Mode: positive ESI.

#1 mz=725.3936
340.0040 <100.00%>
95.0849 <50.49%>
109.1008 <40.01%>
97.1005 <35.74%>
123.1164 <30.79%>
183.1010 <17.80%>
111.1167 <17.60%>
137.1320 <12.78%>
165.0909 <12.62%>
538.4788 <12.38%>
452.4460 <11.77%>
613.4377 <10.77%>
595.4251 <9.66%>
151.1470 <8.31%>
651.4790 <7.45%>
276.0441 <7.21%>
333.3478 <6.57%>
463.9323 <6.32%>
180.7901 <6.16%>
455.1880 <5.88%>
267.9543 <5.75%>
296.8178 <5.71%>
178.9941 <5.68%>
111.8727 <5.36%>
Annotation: Small ions: 109.1008 C8H13+, 97.1005 C7H13+, 95.0849 C7H11+. No confident formula. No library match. Retention time: 64.2 min.

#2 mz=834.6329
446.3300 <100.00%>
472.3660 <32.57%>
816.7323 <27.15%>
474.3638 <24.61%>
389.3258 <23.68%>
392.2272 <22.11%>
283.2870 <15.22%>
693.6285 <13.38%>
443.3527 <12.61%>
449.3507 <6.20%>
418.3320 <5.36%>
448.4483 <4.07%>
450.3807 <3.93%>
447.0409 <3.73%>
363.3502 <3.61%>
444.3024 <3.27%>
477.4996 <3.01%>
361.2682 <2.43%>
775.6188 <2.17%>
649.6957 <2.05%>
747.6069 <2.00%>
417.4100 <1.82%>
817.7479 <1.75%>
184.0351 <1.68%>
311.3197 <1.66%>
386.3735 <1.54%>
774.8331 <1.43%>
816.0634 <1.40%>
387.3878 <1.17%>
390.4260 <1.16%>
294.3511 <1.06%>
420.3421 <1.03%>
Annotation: Main product ions: 693.6285 C44H86O3P+, 418.3320 C26H44NO3+. Best ion formula, uncertain: C49H89NO7P+. Retention time: 63.8 min.

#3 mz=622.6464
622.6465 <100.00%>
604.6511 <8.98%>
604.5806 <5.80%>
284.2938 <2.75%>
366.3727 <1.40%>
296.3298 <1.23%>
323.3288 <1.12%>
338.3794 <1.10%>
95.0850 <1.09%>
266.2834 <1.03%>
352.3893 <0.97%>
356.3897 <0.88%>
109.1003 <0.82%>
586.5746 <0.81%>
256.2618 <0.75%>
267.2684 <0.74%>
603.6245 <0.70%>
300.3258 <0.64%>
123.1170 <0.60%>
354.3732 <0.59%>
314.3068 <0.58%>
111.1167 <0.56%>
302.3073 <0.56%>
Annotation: Ion formula C41H84NO2+; adduct and structure open. A better scan would help confirm this. Retention time: 63.5 min.

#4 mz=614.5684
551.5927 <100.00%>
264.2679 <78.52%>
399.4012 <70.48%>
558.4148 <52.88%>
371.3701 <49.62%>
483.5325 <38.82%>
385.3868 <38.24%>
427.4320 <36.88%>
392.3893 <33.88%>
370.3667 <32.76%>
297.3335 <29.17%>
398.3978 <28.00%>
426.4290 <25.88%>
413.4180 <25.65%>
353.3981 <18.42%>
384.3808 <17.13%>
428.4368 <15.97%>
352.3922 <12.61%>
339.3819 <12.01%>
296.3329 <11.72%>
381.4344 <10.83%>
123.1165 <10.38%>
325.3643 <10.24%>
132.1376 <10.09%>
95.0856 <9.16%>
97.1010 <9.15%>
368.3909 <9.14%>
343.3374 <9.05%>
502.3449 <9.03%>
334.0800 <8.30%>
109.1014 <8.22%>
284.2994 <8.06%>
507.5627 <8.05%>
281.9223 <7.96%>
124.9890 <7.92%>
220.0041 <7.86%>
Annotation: Best ion formula, uncertain: C37H76NO5+. A better scan would help confirm this. Retention time: 64.3 min.

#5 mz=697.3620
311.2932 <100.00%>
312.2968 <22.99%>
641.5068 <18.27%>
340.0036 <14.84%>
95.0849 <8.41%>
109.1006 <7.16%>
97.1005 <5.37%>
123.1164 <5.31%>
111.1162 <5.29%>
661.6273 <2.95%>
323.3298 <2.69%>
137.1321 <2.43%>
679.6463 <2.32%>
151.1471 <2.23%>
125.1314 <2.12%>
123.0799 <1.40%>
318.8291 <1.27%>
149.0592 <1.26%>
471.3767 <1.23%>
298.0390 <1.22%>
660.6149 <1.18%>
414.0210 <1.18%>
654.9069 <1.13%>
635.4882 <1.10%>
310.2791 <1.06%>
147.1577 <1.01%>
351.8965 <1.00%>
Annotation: Small ions: 109.1006 C8H13+, 97.1005 C7H13+, 95.0849 C7H11+. Formula candidates: C32H57O16+ (71% of fragment height). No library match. Retention time: 63.4 min.

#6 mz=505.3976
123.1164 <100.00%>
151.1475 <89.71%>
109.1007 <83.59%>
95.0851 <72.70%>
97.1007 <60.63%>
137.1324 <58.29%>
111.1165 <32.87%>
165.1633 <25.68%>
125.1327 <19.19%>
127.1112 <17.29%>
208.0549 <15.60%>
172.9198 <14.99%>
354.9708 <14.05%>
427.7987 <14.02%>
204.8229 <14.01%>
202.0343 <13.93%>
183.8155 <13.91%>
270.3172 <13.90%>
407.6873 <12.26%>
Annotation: Small ions: 151.1475 C11H19+, 123.1164 C9H15+, 109.1007 C8H13+. No confident formula. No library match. Retention time: 63.9 min.

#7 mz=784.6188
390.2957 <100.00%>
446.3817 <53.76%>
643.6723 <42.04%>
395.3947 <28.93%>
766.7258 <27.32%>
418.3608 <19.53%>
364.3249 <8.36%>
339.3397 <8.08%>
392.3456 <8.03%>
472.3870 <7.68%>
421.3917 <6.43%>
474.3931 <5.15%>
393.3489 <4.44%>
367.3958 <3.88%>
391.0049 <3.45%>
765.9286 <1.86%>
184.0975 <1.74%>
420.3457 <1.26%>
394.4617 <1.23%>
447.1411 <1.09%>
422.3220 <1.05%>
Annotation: Best ion formula, uncertain: C45H87NO7P+. A better scan would help confirm this. Retention time: 63.8 min.

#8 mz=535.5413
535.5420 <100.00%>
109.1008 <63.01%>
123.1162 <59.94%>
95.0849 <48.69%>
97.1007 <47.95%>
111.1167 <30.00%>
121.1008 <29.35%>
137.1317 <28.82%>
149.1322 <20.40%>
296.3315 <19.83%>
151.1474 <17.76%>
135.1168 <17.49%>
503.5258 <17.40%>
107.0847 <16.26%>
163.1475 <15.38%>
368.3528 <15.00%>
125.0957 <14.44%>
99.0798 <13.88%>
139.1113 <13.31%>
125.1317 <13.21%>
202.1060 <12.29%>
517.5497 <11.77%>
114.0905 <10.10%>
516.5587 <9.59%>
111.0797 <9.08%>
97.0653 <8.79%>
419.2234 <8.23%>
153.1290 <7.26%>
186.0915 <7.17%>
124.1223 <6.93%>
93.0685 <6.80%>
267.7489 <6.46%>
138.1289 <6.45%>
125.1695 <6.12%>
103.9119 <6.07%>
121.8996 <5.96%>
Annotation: Assigned ions: 123.1162 C9H15+, 109.1008 C8H13+, 97.1007 C7H13+, 95.0849 C7H11+. C36H71O2+; most likely C36H70O2 as [M+H]+. No structure assigned. Retention time: 63.8 min.

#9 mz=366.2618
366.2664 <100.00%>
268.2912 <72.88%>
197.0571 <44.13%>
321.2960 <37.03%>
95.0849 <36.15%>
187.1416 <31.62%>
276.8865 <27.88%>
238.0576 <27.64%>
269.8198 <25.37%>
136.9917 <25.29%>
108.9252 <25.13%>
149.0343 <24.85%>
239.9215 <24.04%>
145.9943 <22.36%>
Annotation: Best ion formula, uncertain: C21H36NO4+. A better scan would help confirm this. Retention time: 63.5 min.

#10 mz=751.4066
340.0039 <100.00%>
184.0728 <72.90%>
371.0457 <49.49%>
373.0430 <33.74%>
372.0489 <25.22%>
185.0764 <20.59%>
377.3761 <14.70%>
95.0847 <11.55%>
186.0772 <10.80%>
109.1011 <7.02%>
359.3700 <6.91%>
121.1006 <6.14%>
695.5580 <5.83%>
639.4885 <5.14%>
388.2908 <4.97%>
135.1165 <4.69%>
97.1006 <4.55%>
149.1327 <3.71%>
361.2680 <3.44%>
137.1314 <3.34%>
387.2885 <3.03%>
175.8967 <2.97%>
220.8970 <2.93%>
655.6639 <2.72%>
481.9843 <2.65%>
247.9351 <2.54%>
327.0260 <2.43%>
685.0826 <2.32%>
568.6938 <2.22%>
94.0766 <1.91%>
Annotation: Small ions: 121.1006 C9H13+, 109.1011 C8H13+, 95.0847 C7H11+. No confident formula. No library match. Retention time: 63.4 min.

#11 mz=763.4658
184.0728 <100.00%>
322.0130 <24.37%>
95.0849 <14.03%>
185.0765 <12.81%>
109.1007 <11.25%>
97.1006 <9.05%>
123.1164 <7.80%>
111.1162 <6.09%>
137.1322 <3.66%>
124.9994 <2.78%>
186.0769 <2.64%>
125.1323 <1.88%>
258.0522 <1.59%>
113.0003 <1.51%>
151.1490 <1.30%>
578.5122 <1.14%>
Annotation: Small ions: 109.1007 C8H13+, 97.1006 C7H13+, 95.0849 C7H11+. No confident formula. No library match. Retention time: 64.2 min.

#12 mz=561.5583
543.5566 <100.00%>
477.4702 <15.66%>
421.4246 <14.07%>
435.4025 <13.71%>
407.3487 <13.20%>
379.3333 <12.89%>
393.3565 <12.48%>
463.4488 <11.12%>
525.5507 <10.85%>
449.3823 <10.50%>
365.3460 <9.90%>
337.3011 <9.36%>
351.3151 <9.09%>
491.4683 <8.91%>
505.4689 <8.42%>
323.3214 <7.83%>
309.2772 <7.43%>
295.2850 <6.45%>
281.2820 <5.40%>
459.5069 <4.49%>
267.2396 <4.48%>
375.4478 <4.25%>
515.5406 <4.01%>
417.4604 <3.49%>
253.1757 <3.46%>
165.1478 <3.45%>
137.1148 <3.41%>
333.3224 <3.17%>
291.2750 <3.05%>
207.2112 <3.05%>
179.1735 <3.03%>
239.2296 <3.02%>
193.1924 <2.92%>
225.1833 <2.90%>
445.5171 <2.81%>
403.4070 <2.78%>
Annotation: Best ion formula, uncertain: C38H73O2+. Much of the strong signal is not assigned to this ion. Retention time: 64.3 min.

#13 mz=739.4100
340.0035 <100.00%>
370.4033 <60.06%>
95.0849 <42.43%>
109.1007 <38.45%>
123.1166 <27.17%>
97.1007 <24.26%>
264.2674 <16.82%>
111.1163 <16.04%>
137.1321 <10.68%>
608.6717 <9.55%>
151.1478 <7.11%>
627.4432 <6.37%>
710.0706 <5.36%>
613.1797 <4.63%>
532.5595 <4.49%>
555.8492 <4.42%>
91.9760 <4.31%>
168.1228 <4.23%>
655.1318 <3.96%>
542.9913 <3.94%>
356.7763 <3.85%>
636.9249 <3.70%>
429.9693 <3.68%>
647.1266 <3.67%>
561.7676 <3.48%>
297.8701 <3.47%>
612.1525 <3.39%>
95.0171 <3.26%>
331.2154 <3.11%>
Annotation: Small ions: 123.1166 C9H15+, 109.1007 C8H13+, 95.0849 C7H11+. No confident formula. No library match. Retention time: 64.1 min.

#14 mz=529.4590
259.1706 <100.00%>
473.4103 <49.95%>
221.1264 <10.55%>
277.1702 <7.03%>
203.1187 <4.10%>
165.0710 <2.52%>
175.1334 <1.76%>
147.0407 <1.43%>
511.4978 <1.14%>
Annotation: Ion formula C35H61O3+; adduct and structure open. A better scan would help confirm this. Retention time: 64.1 min.

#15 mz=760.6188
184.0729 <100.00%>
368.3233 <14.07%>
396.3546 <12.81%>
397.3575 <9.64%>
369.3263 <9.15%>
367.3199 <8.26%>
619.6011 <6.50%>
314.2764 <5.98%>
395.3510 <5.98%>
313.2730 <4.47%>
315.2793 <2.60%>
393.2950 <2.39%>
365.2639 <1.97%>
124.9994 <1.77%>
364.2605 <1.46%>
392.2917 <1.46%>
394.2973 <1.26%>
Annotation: Peaks explained: 619.6011 C41H79O3+, 395.3510 C25H47O3+, 367.3199 C23H43O3+, 313.2730 C19H37O3+, 184.0729 C5H15NO4P+. Best ion formula, uncertain: C43H87NO7P+. Likely class: Glycerophospholipids. Retention time: 63.7 min.

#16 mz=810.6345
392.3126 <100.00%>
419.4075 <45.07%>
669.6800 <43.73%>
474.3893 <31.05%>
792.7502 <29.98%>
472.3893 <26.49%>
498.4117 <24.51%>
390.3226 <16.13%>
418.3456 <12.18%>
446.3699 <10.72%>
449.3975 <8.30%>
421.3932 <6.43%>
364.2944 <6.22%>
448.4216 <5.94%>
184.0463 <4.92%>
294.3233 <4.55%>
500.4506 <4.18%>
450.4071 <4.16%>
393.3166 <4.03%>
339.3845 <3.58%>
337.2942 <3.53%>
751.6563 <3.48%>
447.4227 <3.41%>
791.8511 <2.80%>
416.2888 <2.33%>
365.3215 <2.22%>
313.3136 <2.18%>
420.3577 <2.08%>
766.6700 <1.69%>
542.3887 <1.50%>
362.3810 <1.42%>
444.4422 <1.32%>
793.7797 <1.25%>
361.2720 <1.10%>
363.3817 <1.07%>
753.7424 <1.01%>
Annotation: Best ion formula, uncertain: C47H89NO7P+. A better scan would help confirm this. Retention time: 64.5 min.

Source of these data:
Organism: Homo sapiens
Acquired on: LTQ Orbitrap Velos
Preparation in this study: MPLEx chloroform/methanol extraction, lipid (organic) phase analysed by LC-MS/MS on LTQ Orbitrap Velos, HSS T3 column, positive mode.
Extract: MPLEx chloroform phase (lipids)
Material: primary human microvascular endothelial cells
Treatment: mock infection
Time: 0 h
Method: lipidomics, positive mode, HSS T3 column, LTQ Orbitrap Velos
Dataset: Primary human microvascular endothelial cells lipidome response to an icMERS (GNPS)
